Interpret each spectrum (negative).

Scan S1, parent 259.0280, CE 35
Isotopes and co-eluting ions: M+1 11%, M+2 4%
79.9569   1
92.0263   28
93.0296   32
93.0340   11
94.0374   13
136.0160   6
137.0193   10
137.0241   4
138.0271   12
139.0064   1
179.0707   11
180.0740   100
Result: Composition C10H11O6S-; not identified further. A better scan would help confirm this. Some main peaks are unassigned, so the spectrum may be mixed. Retention time: 0.8 min.

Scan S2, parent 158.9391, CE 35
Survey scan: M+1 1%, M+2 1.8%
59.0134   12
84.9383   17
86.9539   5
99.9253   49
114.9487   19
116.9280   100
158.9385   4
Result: Likely inorganic or metal-containing ion. Retention time: 0.8 min.

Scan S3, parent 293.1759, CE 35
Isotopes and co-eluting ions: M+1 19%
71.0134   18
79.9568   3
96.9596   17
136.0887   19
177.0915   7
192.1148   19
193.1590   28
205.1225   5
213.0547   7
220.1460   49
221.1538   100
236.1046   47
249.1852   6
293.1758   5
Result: Likely CC(C)(C)C1=CC(O)(CCC(=O)O)C=C(C(C)(C)C)C1=O or a close isomer (C17H26O4, [M-H]-). Likely class: Prenol lipids. Retention time: 0.8 min.
Peaks:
293.1758 = precursor
249.1852 = C16H25O2- loss of CO2
236.1046 = C13H16O4-•
221.1538 = C14H21O2- loss of C3H4O2
220.1460 = C14H20O2-•
205.1225 = C13H17O2- loss of C4H8O2
193.1590 = C13H21O- loss of C4H4O3
192.1148 = C12H16O2-•
177.0915 = C11H13O2- loss of C6H12O2
136.0887 = C9H12O-•
71.0134 = C3H3O2-
Structure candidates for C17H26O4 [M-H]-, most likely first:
CC(C)(C)C1=CC(O)(CCC(=O)O)C=C(C(C)(C)C)C1=O (48%)
something else (52%)

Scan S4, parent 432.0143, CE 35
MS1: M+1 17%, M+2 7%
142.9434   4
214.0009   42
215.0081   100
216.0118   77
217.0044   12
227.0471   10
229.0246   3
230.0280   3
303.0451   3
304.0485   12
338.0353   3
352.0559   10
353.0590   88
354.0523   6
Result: Ion C15H12F2N3O6S2-, likely [M-H]- of C15H13F2N3O6S2; structure open. A better scan would help confirm this. Retention time: 0.8 min.
Peaks:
354.0523 = C14H10F2N3O6- loss of CH2S2
352.0559 = C15H12F2N3O3S- loss of SO3
304.0485 = C14H9FN2O5-•
Structure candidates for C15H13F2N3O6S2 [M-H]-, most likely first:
COc1c(OS(=O)(=O)O)ccnc1CSc1nc2ccc(OC(F)F)cc2[nH]1 (in silico) (13%)
something else (87%)

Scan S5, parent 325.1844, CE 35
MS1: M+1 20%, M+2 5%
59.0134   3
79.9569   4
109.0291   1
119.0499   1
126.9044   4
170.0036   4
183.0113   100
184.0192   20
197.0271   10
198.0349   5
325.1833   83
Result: Tentatively 4-dodecan-6-ylbenzenesulfonic acid, CCCCCCC(CCCCC)c1ccc(S(=O)(=O)O)cc1 or a related isomer (C18H30O3S, [M-H]-). Likely class: Benzene and substituted derivatives. Retention time: 0.8 min.
Peaks:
325.1833 = precursor
197.0271 = C9H9O3S- loss of C9H20
184.0192 = C8H8O3S-•
183.0113 = C8H7O3S- loss of C10H22
Structure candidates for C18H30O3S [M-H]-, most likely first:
4-dodecan-3-ylbenzenesulfonic acid, CCCCCCCCCC(CC)c1ccc(S(=O)(=O)O)cc1 (30%)
4-dodecan-2-ylbenzenesulfonic acid, CCCCCCCCCCC(C)c1ccc(S(=O)(=O)O)cc1 (9%)
4-dodecan-6-ylbenzenesulfonic acid, CCCCCCC(CCCCC)c1ccc(S(=O)(=O)O)cc1 (3%)
4-(4,6,8-trimethylnonan-3-yl)benzenesulfonic acid, CCC(c1ccc(S(=O)(=O)O)cc1)C(C)CC(C)CC(C)C (3%)
something else (55%)

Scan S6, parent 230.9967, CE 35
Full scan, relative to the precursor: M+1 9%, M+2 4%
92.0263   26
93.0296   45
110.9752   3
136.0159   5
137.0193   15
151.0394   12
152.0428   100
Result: Composition C8H7O6S-; not identified further. A better scan would help confirm this. Some main peaks are unassigned, so the spectrum may be mixed. Retention time: 0.8 min.

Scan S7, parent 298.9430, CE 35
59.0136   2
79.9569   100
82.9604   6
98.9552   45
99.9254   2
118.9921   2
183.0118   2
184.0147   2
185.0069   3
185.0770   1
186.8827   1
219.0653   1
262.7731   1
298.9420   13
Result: Likely inorganic or metal-containing ion. Retention time: 0.8 min.

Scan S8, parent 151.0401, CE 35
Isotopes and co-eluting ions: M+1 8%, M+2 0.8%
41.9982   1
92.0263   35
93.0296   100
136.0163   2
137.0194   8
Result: Ion C8H7O3-, likely [M-H]- of C8H8O3; structure open. Some main peaks are unassigned, so the spectrum may be mixed. Retention time: 0.8 min.

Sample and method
Organism: Homo sapiens
Instrument: Thermo Orbitrap Fusion Lumos Tribrid
Time: day 28 after CAR T infusion
Material: bone marrow serum
Treatment: CD19 CAR T cell therapy
Method: HILIC negative
Clinical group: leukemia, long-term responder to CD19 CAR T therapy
Run details: outcome: Long-term responders
Dataset: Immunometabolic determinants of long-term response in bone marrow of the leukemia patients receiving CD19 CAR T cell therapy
